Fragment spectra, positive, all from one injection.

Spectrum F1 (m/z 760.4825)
strong (>30%): 97.101 [C7H13+] 125.096 [C8H13O+] 189.112 [C9H17O4+] 227.128 [C12H19O4+] 293.211 [C18H29O3+]
medium (5-30%): 81.070 [C6H9+] 83.086 [C6H11+] 93.070 [C7H9+] 99.080 [C6H11O+] 107.086 [C8H11+] 109.101 [C8H13+] 153.091 [C9H13O2+] 171.101 [C9H15O3+] 193.122 [C12H17O2+] 245.138 [C12H21O5+] 275.201 [C18H27O2+] 397.223 [C21H33O7+] 399.237 [C21H35O7+] 415.232 [C21H35O8+] 537.346 551.319 569.330 [C30H49O10+]
Assignment: C39H70NO13+; most likely C39H66O13 as [M+NH4]+. No structure assigned. (p = 0.87). RT 347 s.

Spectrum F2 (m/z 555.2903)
strong (>30%): 98.984 [H4O4P+] 155.010 [C3H8O5P+] 313.274 [C19H37O3+]
medium (5-30%): 81.034 [C5H5O+] 81.070 [C6H9+] 83.086 [C6H11+] 85.101 [C6H13+] 95.086 [C7H11+] 109.101 [C8H13+] 393.240 [C19H38O6P+]
weak (<5%): 93.070 97.101 [C7H13+] 99.044 107.085 [C8H11+] 109.028 [C6H5O2+] 119.086 121.101 123.117 [C9H15+] 125.096 239.237 [C16H31O+] 317.064 [C9H18O10P+] 401.293
Assignment: Likely the lipid LPI 16:0 (C25H49O12P, [M+H-H2O]+). (p = 0.81). RT 337 s.

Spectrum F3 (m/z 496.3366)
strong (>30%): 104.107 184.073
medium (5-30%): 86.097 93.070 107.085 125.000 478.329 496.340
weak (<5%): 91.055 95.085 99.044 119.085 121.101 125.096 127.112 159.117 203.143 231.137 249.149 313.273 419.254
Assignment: Fragments with one fitting formula: 107.085 C8H11+, 104.107 C5H14NO+, 93.070 C7H9+, 86.097 C5H12N+. Often a marker: 104.107 (choline); isomers are possible. No formula scored well. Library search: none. RT 349 s.

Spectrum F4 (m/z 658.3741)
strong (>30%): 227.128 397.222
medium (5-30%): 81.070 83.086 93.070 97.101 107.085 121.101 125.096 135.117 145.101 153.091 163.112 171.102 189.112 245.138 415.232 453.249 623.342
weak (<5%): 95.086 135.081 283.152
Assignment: Fragments with one fitting formula: 171.102 C9H15O3+, 163.112 C11H15O+, 145.101 C11H13+, 135.117 C10H15+, 125.096 C8H13O+, 121.101 C9H13+, 107.085 C8H11+, 97.101 C7H13+, 93.070 C7H9+, 83.086 C6H11+, 81.070 C6H9+. No formula scored well. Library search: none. RT 334 s.

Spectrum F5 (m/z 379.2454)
strong (>30%): 379.246 [C22H35O5+ precursor]
medium (5-30%): 81.070 [C6H9+] 93.070 [C7H9+] 95.086 [C7H11+] 105.070 [C8H9+] 107.086 [C8H11+] 109.101 [C8H13+] 119.086 [C9H11+] 121.101 [C9H13+] 123.080 [C8H11O+] 125.096 [C8H13O+] 133.101 [C10H13+] 135.117 [C10H15+] 147.117 [C11H15+] 149.096 [C10H13O+] 149.133 [C11H17+] 209.117 [C12H17O3+]
weak (<5%): 85.065 [C5H9O+] 111.081 [C7H11O+] 145.102 [C11H13+] 151.112 [C10H15O+] 189.127 [C13H17O+]
Assignment: C22H35O5+; most likely C22H34O5 as [M+H]+. No structure assigned. (p = 0.81). RT 329 s.

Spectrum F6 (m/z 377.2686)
strong (>30%): 93.070 [C7H9+] 107.085 [C8H11+] 109.065 [C7H9O+] 109.101 [C8H13+] 121.101 [C9H13+] 123.080 [C8H11O+] 125.096 [C8H13O+] 127.112 [C8H15O+] 377.268 [C23H37O4+ precursor]
medium (5-30%): 81.070 [C6H9+] 85.065 [C5H9O+] 95.085 [C7H11+] 99.044 [C5H7O2+] 119.085 [C9H11+] 133.101 [C10H13+] 135.081 [C9H11O+] 145.101 [C11H13+] 147.117 [C11H15+] 149.097 [C10H13O+] 163.112 [C11H15O+] 189.127 [C13H17O+] 359.258 [C23H35O3+]
Assignment: Ion formula probably C23H37O4+. This scan alone may not settle the call. (p = 0.80). RT 335 s.

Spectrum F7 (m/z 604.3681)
strong (>30%): 97.101 [C7H13+] 109.101 [C8H13+] 125.096 [C8H13O+] 189.112 [C9H17O4+] 227.128 [C12H19O4+] 399.238 [C21H35O7+] 569.332 [C30H49O10+]
medium (5-30%): 79.054 [C6H7+] 81.070 [C6H9+] 83.086 [C6H11+] 93.070 [C7H9+] 95.086 [C7H11+] 107.085 [C8H11+] 135.080 [C9H11O+] 153.091 [C9H13O2+] 171.102 [C9H15O3+] 173.117 [C9H17O3+] 245.138 [C12H21O5+] 381.227 [C21H33O6+] 397.221 [C21H33O7+] 415.232 [C21H35O8+] 551.325
Assignment: Ion formula probably C30H54NO11+. RT 332 s.

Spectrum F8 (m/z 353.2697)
strong (>30%): 79.054 [C6H7+] 81.070 [C6H9+] 93.070 [C7H9+] 95.085 [C7H11+] 107.085 [C8H11+] 109.101 [C8H13+] 121.101 [C9H13+] 131.085 [C10H11+] 135.117 [C10H15+] 149.133 [C11H17+] 173.132 [C13H17+] 243.211 [C18H27+] 261.221 [C18H29O+]
medium (5-30%): 91.054 [C7H7+] 105.070 [C8H9+] 119.085 [C9H11+] 133.101 [C10H13+] 145.101 [C11H13+] 147.117 [C11H15+] 159.117 [C12H15+] 161.132 [C12H17+] 163.148 [C12H19+]
Assignment: Tentatively the lipid MG 18:3 (C21H36O4, [M+H]+). (p = 0.57). RT 330 s.

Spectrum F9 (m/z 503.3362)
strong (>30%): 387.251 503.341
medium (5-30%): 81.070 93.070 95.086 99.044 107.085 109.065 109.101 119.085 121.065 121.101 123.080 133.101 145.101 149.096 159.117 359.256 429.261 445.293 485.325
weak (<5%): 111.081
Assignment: Precursor loses H2O to 485.325. Fragments with one fitting formula: 159.117 C12H15+, 149.096 C10H13O+, 145.101 C11H13+, 133.101 C10H13+, 123.080 C8H11O+, 121.101 C9H13+, 121.065 C8H9O+, 119.085 C9H11+, 111.081 C7H11O+, 109.101 C8H13+, 109.065 C7H9O+, 107.085 C8H11+, 99.044 C5H7O2+, 95.086 C7H11+, 93.070 C7H9+, 81.070 C6H9+. Candidate ion formulas, none certain: C28H48NaO6+ (100% of fragment height). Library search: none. RT 347 s.

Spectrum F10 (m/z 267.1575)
strong (>30%): 239.200 267.157 [C13H24NaO4+ precursor]
medium (5-30%): 79.054 [C6H7+] 81.070 [C6H9+] 83.086 [C6H11+] 91.054 [C7H7+] 93.070 [C7H9+] 95.049 [C6H7O+] 95.086 [C7H11+] 105.070 [C8H9+] 107.086 [C8H11+] 109.065 [C7H9O+] 109.101 [C8H13+] 111.080 [C7H11O+] 119.086 [C9H11+] 123.081 [C8H11O+] 133.101 [C10H13+] 137.060 [C8H9O2+] 139.111 [C9H15O+] 147.117 [C11H15+] 209.118 249.187
Assignment: Ion formula probably C13H24NaO4+. Likely class: Fatty Acyls. This ion alone may not settle the call. (p = 0.88). RT 339 s.

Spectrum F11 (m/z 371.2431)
strong (>30%): 97.101 [C7H13+] 125.096 [C8H13O+] 127.112 [C8H15O+] 189.112 [C9H17O4+] 371.243 [C20H35O6+ precursor]
medium (5-30%): 79.054 [C6H7+] 81.070 [C6H9+] 83.086 [C6H11+] 93.070 [C7H9+] 107.085 [C8H11+] 109.101 [C8H13+] 135.080 [C9H11O+] 153.091 [C9H13O2+] 171.102 [C9H15O3+] 227.128 [C12H19O4+]
weak (<5%): 83.049 85.065 111.080 143.107 [C8H15O2+]
Assignment: C20H35O6+; most likely C20H34O6 as [M+H]+. No structure assigned. (p = 0.80). RT 331 s.

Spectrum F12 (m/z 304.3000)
strong (>30%): 91.054 [C7H7+] 212.237 [C14H30N+] 304.300 [C21H38N+ precursor]
Assignment: Benzododecinium, CCCCCCCCCCCC[N+](C)(C)Cc1ccccc1 or a close isomer (C21H38N, [M]+). (p = 0.97). RT 346 s.
Structure candidates for C21H38N [M]+, most likely first: Benzododecinium, CCCCCCCCCCCC[N+](C)(C)Cc1ccccc1 (97%) | not listed (3%)

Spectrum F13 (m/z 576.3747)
strong (>30%): 97.101 [C7H13+] 109.101 [C8H13+] 125.096 [C8H13O+] 189.112 [C9H17O4+] 227.128 [C12H19O4+] 369.227 [C20H33O6+] 399.238 [C21H35O7+] 541.337 [C29H49O9+]
medium (5-30%): 79.054 [C6H7+] 81.070 [C6H9+] 83.086 [C6H11+] 95.086 [C7H11+] 107.085 [C8H11+] 143.107 [C8H15O2+] 153.091 [C9H13O2+] 171.102 [C9H15O3+] 173.117 [C9H17O3+] 229.143 [C12H21O4+] 245.138 [C12H21O5+] 371.243 [C20H35O6+] 387.238 [C20H35O7+] 523.325 [C29H47O8+]
Assignment: Ion formula probably C29H54NO10+. RT 330 s.

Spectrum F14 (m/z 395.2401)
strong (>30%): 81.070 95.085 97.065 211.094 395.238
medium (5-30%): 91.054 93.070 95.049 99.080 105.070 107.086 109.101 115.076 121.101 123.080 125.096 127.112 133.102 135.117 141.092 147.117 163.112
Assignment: Fragments with one fitting formula: 163.112 C11H15O+, 147.117 C11H15+, 141.092 C8H13O2+, 135.117 C10H15+, 133.102 C10H13+, 127.112 C8H15O+, 125.096 C8H13O+, 123.080 C8H11O+, 121.101 C9H13+, 115.076 C6H11O2+, 109.101 C8H13+, 107.086 C8H11+, 105.070 C8H9+, 99.080 C6H11O+, 97.065 C6H9O+, 95.085 C7H11+, 95.049 C6H7O+, 93.070 C7H9+, 91.054 C7H7+, 81.070 C6H9+. Often a marker: 91.054 (benzyl or tropylium); isomers are possible. Candidate ion formulas, none certain: C20H36NaO6+ (100% of fragment height). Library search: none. RT 343 s.

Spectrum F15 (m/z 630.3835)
strong (>30%): 97.101 [C7H13+] 125.096 [C8H13O+] 163.112 [C11H15O+] 227.128 [C12H19O4+] 369.228 [C20H33O6+]
medium (5-30%): 79.054 [C6H7+] 81.070 [C6H9+] 83.049 [C5H7O+] 93.070 [C7H9+] 107.086 [C8H11+] 109.065 [C7H9O+] 109.101 [C8H13+] 121.102 [C9H13+] 135.116 [C10H15+] 145.101 [C11H13+] 153.091 [C9H13O2+] 189.112 [C9H17O4+] 367.396 387.238 [C20H35O7+] 425.254 [C23H37O7+] 453.247 [C24H37O8+] 595.351
Assignment: C32H56NO11+; most likely C32H52O11 as [M+NH4]+. No structure assigned. (p = 0.74). RT 330 s.

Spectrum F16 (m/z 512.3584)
strong (>30%): 79.054 [C6H7+] 93.070 [C7H9+] 95.086 [C7H11+] 99.044 [C5H7O2+] 107.085 [C8H11+] 109.065 [C7H9O+] 109.101 [C8H13+] 119.085 [C9H11+] 121.101 [C9H13+] 123.080 [C8H11O+] 125.096 [C8H13O+] 127.112 [C8H15O+] 133.101 [C10H13+] 145.101 [C11H13+] 147.117 [C11H15+] 149.096 [C10H13O+] 151.112 [C10H15O+] 163.112 [C11H15O+] 205.122 [C13H17O2+] 209.153 [C13H21O2+] 223.135 [C16H17N+•] 477.321 [C28H45O6+]
Assignment: Ion formula probably C28H50NO7+. This ion alone may not settle the call. (p = 0.63). RT 336 s.

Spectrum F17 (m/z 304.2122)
strong (>30%): 91.054 [C7H7+] 119.086 [C9H11+]
medium (5-30%): 121.101 [C9H13+] 136.112 149.096 [C10H13O+] 177.091 184.206 [C12H26N+] 212.237
weak (<5%): 107.085 169.892 223.133 [C13H19O3+]
Assignment: C15H30NO5+; most likely C15H26O5 as [M+NH4]+. No structure assigned. (p = 0.73). RT 341 s.

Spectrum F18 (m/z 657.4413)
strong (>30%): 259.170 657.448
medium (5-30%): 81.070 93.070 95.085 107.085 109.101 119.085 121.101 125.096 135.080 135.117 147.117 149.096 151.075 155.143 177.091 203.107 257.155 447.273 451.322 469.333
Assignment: Fragments with one fitting formula: 155.143 C10H19O+, 149.096 C10H13O+, 147.117 C11H15+, 135.117 C10H15+, 125.096 C8H13O+, 121.101 C9H13+, 119.085 C9H11+, 109.101 C8H13+, 107.085 C8H11+, 95.085 C7H11+, 93.070 C7H9+, 81.070 C6H9+. No formula scored well. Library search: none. RT 343 s.

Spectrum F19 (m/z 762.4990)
strong (>30%): 97.101 [C7H13+] 125.096 [C8H13O+] 189.112 [C9H17O4+] 227.128 [C12H19O4+] 397.222 [C21H33O7+]
medium (5-30%): 81.070 [C6H9+] 83.086 [C6H11+] 93.070 [C7H9+] 107.086 [C8H11+] 109.101 [C8H13+] 153.091 [C9H13O2+] 171.102 [C9H15O3+] 245.138 [C12H21O5+] 277.218 381.227 [C21H33O6+] 399.238 [C21H35O7+] 415.232 [C21H35O8+] 439.269 [C24H39O7+] 521.347 551.323 569.331 591.352
Assignment: C39H72NO13+; most likely C39H68O13 as [M+NH4]+. No structure assigned. (p = 0.75). RT 334 s.

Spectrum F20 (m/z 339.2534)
strong (>30%): 81.070 [C6H9+] 83.086 [C6H11+] 93.070 [C7H9+] 95.049 [C6H7O+] 95.086 [C7H11+] 99.081 [C6H11O+] 107.086 [C8H11+] 109.101 [C8H13+] 119.086 [C9H11+] 125.096 [C8H13O+] 137.096 [C9H13O+] 151.112 [C10H15O+] 275.201 [C18H27O2+] 293.211 [C18H29O3+] 321.242 [C20H33O3+] 339.250 [C20H35O4+ precursor]
medium (5-30%): 97.101 [C7H13+] 121.101 [C9H13+] 135.117 [C10H15+] 159.117 [C12H15+] 163.112 [C11H15O+] 277.216 [C18H29O2+]
Assignment: Tentatively the lipid FA 18:3;O2 ethyl ester (C20H34O4, [M+H]+). (p = 0.51). RT 335 s.

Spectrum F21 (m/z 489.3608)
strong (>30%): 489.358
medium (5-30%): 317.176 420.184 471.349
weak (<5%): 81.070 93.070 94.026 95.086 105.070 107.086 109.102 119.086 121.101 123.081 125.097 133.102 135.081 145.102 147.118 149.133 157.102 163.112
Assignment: Precursor loses H2O to 471.349. Fragments with one fitting formula: 163.112 C11H15O+, 157.102 C12H13+, 149.133 C11H17+, 145.102 C11H13+, 133.102 C10H13+, 125.097 C8H13O+, 123.081 C8H11O+, 121.101 C9H13+, 119.086 C9H11+, 109.102 C8H13+, 107.086 C8H11+, 105.070 C8H9+, 95.086 C7H11+, 93.070 C7H9+, 81.070 C6H9+. No formula scored well. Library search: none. RT 338 s.

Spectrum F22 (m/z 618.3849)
strong (>30%): 125.096 [C8H13O+] 189.112 [C9H17O4+] 227.128 [C12H19O4+] 397.222 [C21H33O7+] 413.254 [C22H37O7+] 583.345 [C31H51O10+]
medium (5-30%): 81.070 [C6H9+] 83.086 [C6H11+] 95.086 [C7H11+] 97.101 [C7H13+] 107.086 [C8H11+] 109.101 [C8H13+] 123.081 [C8H11O+] 123.117 [C9H15+] 133.101 [C10H13+] 135.080 [C9H11O+] 153.091 [C9H13O2+] 171.102 [C9H15O3+] 175.096 [C8H15O4+] 187.133 [C10H19O3+] 245.139 [C12H21O5+] 415.231 [C21H35O8+]
Assignment: Ion formula probably C31H56NO11+. RT 337 s.

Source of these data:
Source given for the study: Homo sapiens
Acquired on: Q Exactive
This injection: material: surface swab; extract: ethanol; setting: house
Study: Homechem LCMS data
